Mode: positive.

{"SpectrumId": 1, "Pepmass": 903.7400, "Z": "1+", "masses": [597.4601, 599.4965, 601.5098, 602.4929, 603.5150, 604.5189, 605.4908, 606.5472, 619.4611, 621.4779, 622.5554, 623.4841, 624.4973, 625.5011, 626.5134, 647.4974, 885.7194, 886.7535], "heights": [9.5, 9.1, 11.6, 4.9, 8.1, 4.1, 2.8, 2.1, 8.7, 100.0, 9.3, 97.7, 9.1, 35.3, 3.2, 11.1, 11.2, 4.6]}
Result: Composition C57H100NaO6+; not identified further. A better scan would help confirm this. Much of the strong signal is not assigned to this ion. RT 1641 s.

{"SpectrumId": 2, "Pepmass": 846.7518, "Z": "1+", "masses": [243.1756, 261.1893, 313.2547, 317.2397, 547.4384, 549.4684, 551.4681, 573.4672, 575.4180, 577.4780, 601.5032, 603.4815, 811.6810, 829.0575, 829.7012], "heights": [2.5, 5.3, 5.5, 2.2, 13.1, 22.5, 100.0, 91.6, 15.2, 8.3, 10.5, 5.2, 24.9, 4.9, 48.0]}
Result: Tentative composition C53H100NO6+. A better scan would help confirm this. Much of the strong signal is not assigned to this ion. RT 1642 s.

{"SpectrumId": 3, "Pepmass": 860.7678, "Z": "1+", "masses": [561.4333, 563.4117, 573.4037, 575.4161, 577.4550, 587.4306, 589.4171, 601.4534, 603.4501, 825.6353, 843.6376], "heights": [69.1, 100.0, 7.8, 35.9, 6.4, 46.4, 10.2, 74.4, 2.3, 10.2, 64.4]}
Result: Composition C54H102NO6+; not identified further. A better scan would help confirm this. Much of the strong signal is not assigned to this ion. RT 1644 s.

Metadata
Source: Homo sapiens
MS platform: LTQ Velos ETD
Study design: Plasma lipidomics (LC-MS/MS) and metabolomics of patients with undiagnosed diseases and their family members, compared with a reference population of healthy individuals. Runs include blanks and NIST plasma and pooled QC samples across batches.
Method: LC-MS/MS lipidomics, positive mode
Material: blood plasma
Clinical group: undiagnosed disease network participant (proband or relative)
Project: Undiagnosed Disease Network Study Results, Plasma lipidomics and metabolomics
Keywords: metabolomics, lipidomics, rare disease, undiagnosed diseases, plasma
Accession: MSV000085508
